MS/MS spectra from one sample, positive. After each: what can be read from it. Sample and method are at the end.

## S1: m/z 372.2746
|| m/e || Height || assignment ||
|| 81.070 || 16 || C6H9+ ||
|| 95.086 || 19 || C7H11+ ||
|| 107.086 || 16 || C8H11+ ||
|| 109.101 || 16 || C8H13+ ||
|| 115.039 || 31 || C5H7O3+ ||
|| 119.086 || 15 || C9H11+ ||
|| 121.101 || 23 || C9H13+ ||
|| 133.101 || 13 || C10H13+ ||
|| 139.112 || 11 || C9H15O+ ||
|| 149.096 || 14 || C10H13O+ ||
|| 165.055 || 21 || C9H9O3+ ||
|| 165.091 || 19 || C10H13O2+ ||
|| 179.107 || 14 || C11H15O2+ ||
|| 183.066 || 33 || C9H11O4+ ||
|| 193.123 || 18 || C12H17O2+ ||
|| 207.102 || 10 ||  ||
|| 221.117 || 37 ||  ||
|| 235.096 || 11 ||  ||
|| 239.128 || 100 ||  ||
|| 253.143 || 43 ||  ||
|| 267.123 || 77 ||  ||
|| 281.212 || 41 || C17H29O3+ loss of C3H9NO2 ||
|| 283.264 || 26 || C18H35O2+ loss of C2H3NO3 ||
|| 295.193 || 25 ||  ||
|| 309.207 || 49 || C18H29O4+ loss of C2H9NO ||
|| 323.187 || 22 ||  ||
|| 337.217 || 21 ||  ||
|| 355.190 || 11 ||  ||
Best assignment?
Ion C20H38NO5+, likely [M+NH4]+ of C20H34O5; structure open. This scan alone may not settle the call. Elutes at 10.2 min.

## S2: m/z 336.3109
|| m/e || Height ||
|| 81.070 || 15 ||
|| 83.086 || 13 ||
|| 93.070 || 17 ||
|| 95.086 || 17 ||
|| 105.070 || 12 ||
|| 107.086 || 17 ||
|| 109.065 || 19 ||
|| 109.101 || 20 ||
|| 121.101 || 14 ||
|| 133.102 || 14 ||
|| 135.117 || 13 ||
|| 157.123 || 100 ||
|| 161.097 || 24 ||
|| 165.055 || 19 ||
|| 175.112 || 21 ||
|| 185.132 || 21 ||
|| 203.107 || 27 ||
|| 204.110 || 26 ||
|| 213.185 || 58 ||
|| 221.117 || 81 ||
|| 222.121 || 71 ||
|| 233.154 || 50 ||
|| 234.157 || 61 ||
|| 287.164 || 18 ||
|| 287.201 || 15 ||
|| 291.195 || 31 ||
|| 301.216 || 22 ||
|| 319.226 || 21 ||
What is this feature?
The ion is C18H42NO4+. This scan alone may not settle the call. Much of the strong signal is not assigned to this ion. Elutes at 10.3 min.

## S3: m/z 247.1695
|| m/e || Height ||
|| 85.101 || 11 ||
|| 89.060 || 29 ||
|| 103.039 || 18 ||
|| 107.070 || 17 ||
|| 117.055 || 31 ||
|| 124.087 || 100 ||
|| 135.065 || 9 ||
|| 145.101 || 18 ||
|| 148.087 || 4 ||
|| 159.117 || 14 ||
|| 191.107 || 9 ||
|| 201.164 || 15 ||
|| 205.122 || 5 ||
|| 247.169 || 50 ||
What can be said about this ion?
The ion is C16H23O2+. Elutes at 10.3 min.

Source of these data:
Source given for the study: Ocean Environmental Samples
MS platform: Q Exactive
Method: Q Exactive
Setting: ocean, CCE P2107 cruise
Project: 220420 CCEP2107JA EnvMetabOrbi
Keywords: Ocean
